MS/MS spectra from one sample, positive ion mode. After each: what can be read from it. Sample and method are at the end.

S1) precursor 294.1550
105.0320  34
115.0389  92 [C5H7O3+]
129.0165  35
133.0525  64
139.0008  86
154.0718  64 [C4H12NO5+]
157.0493  999 [C7H9O4+]
158.0532  60
158.0889  55
159.0555  62
159.0851  37
160.0595  31
185.0418  87
186.1803  44
191.0648  33
203.0903  526 [C9H15O5+ (C3H9NO2 lost)]
203.1190  35
204.0966  86
213.0724  54
225.0879  36
231.0882  163
245.0850  31
277.1270  247 [C12H21O7+ (NH3 lost)]
277.1706  31
278.1323  72
278.1635  31
Interpretation: Tentatively Triethyl citrate, CCOC(=O)CC(O)(CC(=O)OCC)C(=O)OCC or a related isomer (C12H20O7, [M+NH4]+). This ion alone may not settle the call. Confidence 0.52. It comes off at 238 s.

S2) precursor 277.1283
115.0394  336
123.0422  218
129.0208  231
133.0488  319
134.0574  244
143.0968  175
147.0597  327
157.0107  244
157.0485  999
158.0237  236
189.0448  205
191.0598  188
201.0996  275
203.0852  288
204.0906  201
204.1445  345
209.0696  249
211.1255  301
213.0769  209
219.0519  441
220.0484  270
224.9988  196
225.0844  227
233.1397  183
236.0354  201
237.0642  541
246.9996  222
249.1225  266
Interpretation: [M+H]+ of C12H20O7; best candidate, uncertain: Triethyl citrate, CCOC(=O)CC(O)(CC(=O)OCC)C(=O)OCC. Much of the strong signal is not assigned to this ion. It comes off at 239 s.

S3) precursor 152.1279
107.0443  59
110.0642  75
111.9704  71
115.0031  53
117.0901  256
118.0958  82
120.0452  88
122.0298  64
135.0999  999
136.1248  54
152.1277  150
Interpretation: Ion formula probably C6H18NO3+. This scan alone may not settle the call. It comes off at 241 s.

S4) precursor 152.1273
77.0592  68 [C3H9O2+ (C3H9NO lost)]
93.0976  50
105.0380  56
106.9928  44
109.0653  80
113.1134  35
117.0908  509 [C6H13O2+ (H2O + NH3 lost)]
117.1169  32
123.0773  74
125.0014  47
133.1060  57
134.0619  59
135.0789  47
135.1003  999 [C6H15O3+ (NH3 lost)]
136.1034  157
142.0498  74
152.1276  271 [C6H18NO3+ (precursor)]
Interpretation: Ion C6H18NO3+, likely [M+NH4]+ of C6H14O3; structure open. Confidence 0.78. It comes off at 242 s.
Candidates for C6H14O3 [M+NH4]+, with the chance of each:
1,1'-oxydi-2-propanol, CC(O)COCC(C)O 17%
poly(propylene glycol) macromolecule, CC(O)COC(C)CO 12%
3-(3-hydroxypropoxy)propan-1-ol, OCCCOCCCO 7%
something else 64%

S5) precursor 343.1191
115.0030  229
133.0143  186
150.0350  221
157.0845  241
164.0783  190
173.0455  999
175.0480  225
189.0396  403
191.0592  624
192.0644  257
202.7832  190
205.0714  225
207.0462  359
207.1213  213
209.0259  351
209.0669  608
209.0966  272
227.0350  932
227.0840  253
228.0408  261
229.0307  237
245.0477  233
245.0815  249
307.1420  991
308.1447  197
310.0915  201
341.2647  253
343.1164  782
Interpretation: Losses from the precursor: HCl to 307.1420. Low-mass fragments fit 115.0030 C4H3O4+. It comes off at 248 s.

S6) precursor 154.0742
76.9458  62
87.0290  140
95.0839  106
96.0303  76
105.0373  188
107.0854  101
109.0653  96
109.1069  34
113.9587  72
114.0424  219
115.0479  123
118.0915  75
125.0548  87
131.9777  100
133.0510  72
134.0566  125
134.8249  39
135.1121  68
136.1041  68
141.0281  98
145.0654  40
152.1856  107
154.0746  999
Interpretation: Unknown. It comes off at 249 s.

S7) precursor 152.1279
78.9944  57
81.0341  31
100.0875  72
105.0339  81
107.0825  72
111.0781  52
115.0095  65
117.0908  358 [C6H13O2+ (H2O + NH3 lost)]
117.1117  72
118.0915  82
123.0818  63
123.1171  172
126.9741  41
134.0573  53
134.0988  53
135.1007  999 [C6H15O3+ (NH3 lost)]
136.1022  56
137.1409  36
Interpretation: Ion C6H18NO3+, likely [M+NH4]+ of C6H14O3; structure open. This scan alone may not settle the call. Confidence 0.76. It comes off at 249 s.
Candidates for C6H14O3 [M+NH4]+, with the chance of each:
1,1'-oxydi-2-propanol, CC(O)COCC(C)O 12%
poly(propylene glycol) macromolecule, CC(O)COC(C)CO 9%
3-(3-hydroxypropoxy)propan-1-ol, OCCCOCCCO 5%
something else 74%

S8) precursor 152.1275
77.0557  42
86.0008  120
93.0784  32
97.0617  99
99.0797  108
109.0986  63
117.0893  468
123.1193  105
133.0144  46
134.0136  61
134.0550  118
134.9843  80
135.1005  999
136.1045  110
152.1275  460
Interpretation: Losses from the precursor: NH3 to 135.1005, H2O + NH3 to 117.0893. Low-mass fragments fit 135.1005 C6H15O3+. It comes off at 250 s.

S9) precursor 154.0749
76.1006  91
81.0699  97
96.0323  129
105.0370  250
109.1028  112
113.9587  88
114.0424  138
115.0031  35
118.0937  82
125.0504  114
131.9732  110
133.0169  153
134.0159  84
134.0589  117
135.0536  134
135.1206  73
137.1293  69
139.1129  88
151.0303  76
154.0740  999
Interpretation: Low-mass fragments fit 81.0699 C6H9+. It comes off at 252 s.

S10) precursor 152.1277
79.0510  133
93.0670  86
97.9904  64
107.0793  116
115.0906  105
117.0902  720 [C6H13O2+ (H2O + NH3 lost)]
117.1428  32
118.0937  58
120.0134  127
121.1201  58
125.0126  103
126.0037  114
133.0029  99
135.0466  101
135.1022  999 [C6H15O3+ (NH3 lost)]
136.1006  204
152.1306  219
Interpretation: Ion formula probably C6H18NO3+. This ion alone may not settle the call. Confidence 0.64. It comes off at 252 s.

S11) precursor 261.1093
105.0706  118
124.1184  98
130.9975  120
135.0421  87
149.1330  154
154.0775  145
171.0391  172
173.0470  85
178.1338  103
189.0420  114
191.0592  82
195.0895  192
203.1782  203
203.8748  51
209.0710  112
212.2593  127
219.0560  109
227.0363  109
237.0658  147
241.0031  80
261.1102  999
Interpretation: Ion formula probably C13H18NaO4+. This ion alone may not settle the call. It comes off at 252 s.

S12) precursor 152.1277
95.0470  47
97.0676  83
111.9725  78
116.0458  86
117.0909  871 [C6H13O2+ (H2O + NH3 lost)]
118.0914  70
129.9120  59
135.1019  999 [C6H15O3+ (NH3 lost)]
135.1298  139
136.0981  79
144.8165  111
152.1266  187 [C6H18NO3+ (precursor)]
Interpretation: Ion C6H18NO3+, likely [M+NH4]+ of C6H14O3; structure open. Confidence 0.78. It comes off at 255 s.
Candidates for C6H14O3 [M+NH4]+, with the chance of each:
1,1'-oxydi-2-propanol, CC(O)COCC(C)O 17%
poly(propylene glycol) macromolecule, CC(O)COC(C)CO 12%
3-(3-hydroxypropoxy)propan-1-ol, OCCCOCCCO 7%
something else 64%

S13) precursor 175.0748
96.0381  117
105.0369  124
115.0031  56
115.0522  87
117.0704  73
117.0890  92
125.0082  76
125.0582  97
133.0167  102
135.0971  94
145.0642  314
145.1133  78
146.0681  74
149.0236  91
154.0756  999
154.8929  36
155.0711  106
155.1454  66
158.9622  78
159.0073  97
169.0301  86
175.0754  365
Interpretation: Ion formula probably C11H11O2+. This scan alone may not settle the call. Much of the strong signal is not assigned to this ion. It comes off at 257 s.

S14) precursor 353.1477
112.9930  71
115.0085  185
133.0190  84
149.0092  82
157.0855  224 [C8H13O3+]
171.0337  97
172.0364  71
173.0478  227
174.0489  69
185.9821  79
189.0406  139
191.0585  180 [C13H7N2+]
193.0345  70
207.0532  71
209.0668  303
209.1115  79
211.0734  68
218.7527  78
219.0545  999
219.0968  89
220.0631  68
236.8577  73
237.0632  639
237.0997  69
238.0625  177
307.1425  533 [C19H19N2O2+ (CH2O2 lost)]
308.1454  83
353.1465  278 [C20H21N2O4+ (precursor)]
Interpretation: Ion formula probably C20H21N2O4+. Confidence 0.71. It comes off at 257 s.

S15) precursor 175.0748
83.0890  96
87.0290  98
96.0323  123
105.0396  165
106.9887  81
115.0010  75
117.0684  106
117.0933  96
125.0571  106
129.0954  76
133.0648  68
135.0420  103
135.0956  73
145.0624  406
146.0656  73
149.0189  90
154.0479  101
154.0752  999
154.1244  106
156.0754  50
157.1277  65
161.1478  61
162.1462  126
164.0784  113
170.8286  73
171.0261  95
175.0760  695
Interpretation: Ion formula probably C11H11O2+. This scan alone may not settle the call. Much of the strong signal is not assigned to this ion. It comes off at 258 s.

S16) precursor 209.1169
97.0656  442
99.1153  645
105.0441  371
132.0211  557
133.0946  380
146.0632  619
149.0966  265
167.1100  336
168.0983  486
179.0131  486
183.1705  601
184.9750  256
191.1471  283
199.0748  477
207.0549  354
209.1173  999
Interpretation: Ion formula probably C12H17O3+. This scan alone may not settle the call. Much of the strong signal is not assigned to this ion. It comes off at 258 s.

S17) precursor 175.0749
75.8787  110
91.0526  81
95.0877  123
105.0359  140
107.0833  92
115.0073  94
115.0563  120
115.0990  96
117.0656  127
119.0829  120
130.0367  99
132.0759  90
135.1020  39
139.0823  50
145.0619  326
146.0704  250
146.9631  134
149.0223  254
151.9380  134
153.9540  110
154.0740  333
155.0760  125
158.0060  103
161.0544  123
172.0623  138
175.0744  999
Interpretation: Ion formula C11H11O2+; adduct and structure open. This scan alone may not settle the call. Much of the strong signal is not assigned to this ion. It comes off at 259 s.

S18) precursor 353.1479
115.0031  78 [C4H3O4+]
129.0501  93
133.0212  96
149.0626  78
150.9154  81
157.0838  283
173.0509  238
173.0704  84 [C10H9N2O+]
174.0474  78
175.0060  75
191.0578  239
194.0550  84
207.0606  90
209.0694  150 [C13H9N2O+]
210.0665  102
211.0878  91 [C13H11N2O+]
219.0541  999
220.0553  256
221.7473  81
225.0872  114 [C10H13N2O4+]
237.0628  879
238.0734  79
239.0748  97
307.1426  328 [C19H19N2O2+ (CH2O2 lost)]
308.1447  82
330.0746  84
331.0831  87
334.3176  76
Interpretation: Ion formula probably C20H21N2O4+. This scan alone may not settle the call. Confidence 0.70. It comes off at 260 s.

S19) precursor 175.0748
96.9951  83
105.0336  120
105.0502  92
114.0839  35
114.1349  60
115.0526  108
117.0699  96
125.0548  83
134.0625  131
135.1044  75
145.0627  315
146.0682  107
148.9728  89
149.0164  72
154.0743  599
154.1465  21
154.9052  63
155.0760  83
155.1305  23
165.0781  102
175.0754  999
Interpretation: Ion formula C11H11O2+; adduct and structure open. This scan alone may not settle the call. It comes off at 261 s.

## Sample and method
Organism listed for the study: Homo sapiens
Acquired on: maXis
Material: personal beauty product
Method: UPLC-Q-TOF maXis positive mode
Title: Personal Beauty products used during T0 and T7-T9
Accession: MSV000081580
